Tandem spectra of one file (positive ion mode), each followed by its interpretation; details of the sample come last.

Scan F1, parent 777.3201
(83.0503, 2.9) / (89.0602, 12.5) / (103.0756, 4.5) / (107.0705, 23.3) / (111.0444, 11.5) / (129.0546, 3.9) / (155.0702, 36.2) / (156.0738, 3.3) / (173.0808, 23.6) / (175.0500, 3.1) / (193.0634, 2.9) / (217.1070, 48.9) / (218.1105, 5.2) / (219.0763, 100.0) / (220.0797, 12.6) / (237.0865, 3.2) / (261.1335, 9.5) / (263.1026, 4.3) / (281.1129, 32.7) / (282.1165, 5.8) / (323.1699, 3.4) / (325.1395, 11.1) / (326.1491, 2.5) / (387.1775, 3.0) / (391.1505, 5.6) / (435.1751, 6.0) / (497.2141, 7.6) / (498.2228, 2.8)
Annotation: By mass alone: 107.0705 C4H11O3+, 89.0602 C4H9O2+. Formula: undetermined. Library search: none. tR 4.8 min.

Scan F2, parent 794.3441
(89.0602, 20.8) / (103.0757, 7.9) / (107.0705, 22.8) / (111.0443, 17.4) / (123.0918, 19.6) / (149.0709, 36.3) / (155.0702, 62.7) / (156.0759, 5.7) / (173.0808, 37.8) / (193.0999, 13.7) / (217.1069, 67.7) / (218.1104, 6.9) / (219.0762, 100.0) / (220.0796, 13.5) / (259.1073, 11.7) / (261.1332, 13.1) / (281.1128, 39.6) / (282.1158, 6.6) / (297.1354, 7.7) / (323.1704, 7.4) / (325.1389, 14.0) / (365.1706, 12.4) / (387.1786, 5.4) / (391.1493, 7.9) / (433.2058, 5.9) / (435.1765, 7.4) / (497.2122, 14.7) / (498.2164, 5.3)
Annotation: By mass alone: 107.0705 C4H11O3+, 89.0602 C4H9O2+. Possible markers: 89.0602 (polyethylene glycol unit). Formula: undetermined. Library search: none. tR 4.8 min.

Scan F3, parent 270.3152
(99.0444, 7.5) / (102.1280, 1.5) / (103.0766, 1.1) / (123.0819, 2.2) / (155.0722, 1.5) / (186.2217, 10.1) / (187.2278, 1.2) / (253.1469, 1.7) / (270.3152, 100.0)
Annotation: Composition C18H40N+; not identified further. This scan alone may not settle the call. tR 4.8 min.

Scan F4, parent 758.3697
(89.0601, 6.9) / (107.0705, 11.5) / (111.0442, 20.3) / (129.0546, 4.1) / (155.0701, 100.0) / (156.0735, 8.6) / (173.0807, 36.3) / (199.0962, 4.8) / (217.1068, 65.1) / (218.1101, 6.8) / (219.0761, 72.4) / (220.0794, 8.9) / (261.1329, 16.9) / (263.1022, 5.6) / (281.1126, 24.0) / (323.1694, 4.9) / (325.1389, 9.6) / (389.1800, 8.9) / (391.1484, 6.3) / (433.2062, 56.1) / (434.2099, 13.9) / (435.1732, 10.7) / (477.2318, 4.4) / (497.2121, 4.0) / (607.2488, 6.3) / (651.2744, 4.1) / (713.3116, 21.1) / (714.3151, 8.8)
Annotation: Mass differences fit C2H7N to 713.3116. By mass alone: 107.0705 C4H11O3+, 89.0601 C4H9O2+. Formula: undetermined. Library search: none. tR 4.8 min.

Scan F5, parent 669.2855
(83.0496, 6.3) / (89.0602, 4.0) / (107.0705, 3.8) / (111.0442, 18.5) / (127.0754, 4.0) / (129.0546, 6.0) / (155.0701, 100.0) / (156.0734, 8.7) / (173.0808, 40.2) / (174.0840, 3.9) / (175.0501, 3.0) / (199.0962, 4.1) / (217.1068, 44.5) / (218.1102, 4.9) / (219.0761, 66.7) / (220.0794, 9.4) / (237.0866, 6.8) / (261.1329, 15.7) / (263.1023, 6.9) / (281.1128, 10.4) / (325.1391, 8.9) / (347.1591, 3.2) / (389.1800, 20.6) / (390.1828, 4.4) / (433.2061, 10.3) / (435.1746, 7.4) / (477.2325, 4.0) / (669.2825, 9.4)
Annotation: Formula: undetermined. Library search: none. tR 4.8 min.

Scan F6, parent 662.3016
(87.0446, 15.5) (C4H7O2+) / (89.0602, 33.6) (C4H9O2+) / (103.0757, 46.2) (C5H11O2+) / (107.0706, 22.9) (C4H11O3+) / (111.0442, 29.2) (C6H7O2+) / (123.0919, 21.4) (C7H11N2+) / (129.0547, 10.1) (C6H9O3+) / (133.0862, 13.7) / (147.1035, 13.5) / (149.0709, 74.0) (C8H9N2O+) / (155.0701, 100.0) / (173.0809, 42.9) / (175.0507, 9.8) (C9H7N2O2+) / (193.0971, 51.7) (C10H13N2O2+) / (217.1069, 83.9) / (219.0762, 86.2) (C11H11N2O3+) / (220.0799, 12.4) / (255.1334, 11.6) (C12H19N2O4+) / (259.1075, 39.1) (C14H15N2O3+) / (261.1329, 12.4) / (281.1129, 22.5) (C13H17N2O5+) / (323.1139, 21.4) / (323.1707, 9.5) / (365.1706, 55.9) / (366.1732, 12.5) / (376.1347, 12.6) / (645.2765, 41.4) (C31H41N4O11+ (loss of NH3)) / (646.2779, 17.7)
Annotation: Tentative composition C31H44N5O11+. Confidence 0.63. tR 4.8 min.

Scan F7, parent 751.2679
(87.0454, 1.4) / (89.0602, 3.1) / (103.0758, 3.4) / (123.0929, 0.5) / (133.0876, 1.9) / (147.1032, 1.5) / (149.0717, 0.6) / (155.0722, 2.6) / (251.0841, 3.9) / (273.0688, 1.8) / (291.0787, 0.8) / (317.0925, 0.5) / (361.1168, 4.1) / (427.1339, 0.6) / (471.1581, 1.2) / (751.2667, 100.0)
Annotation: By mass alone: 123.0929 C7H11N2+, 89.0602 C4H9O2+, 87.0454 C4H7O2+. Possible markers: 89.0602 (polyethylene glycol unit). Formula: undetermined. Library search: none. tR 4.8 min.

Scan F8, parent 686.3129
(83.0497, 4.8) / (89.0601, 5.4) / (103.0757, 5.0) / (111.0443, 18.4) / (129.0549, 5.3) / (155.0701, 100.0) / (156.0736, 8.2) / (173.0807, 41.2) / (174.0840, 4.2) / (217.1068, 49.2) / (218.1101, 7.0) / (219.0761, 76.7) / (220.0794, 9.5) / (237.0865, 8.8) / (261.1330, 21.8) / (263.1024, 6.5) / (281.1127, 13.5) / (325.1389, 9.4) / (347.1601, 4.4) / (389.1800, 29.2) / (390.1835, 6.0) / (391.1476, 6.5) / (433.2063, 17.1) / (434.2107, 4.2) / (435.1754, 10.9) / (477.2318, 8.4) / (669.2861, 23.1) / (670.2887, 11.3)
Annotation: Mass differences fit NH3 to 669.2861. By mass alone: 89.0601 C4H9O2+. Formula: undetermined. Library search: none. tR 4.8 min.

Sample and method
Species: Homo sapiens
Mass spectrometer: Q Exactive
Preparation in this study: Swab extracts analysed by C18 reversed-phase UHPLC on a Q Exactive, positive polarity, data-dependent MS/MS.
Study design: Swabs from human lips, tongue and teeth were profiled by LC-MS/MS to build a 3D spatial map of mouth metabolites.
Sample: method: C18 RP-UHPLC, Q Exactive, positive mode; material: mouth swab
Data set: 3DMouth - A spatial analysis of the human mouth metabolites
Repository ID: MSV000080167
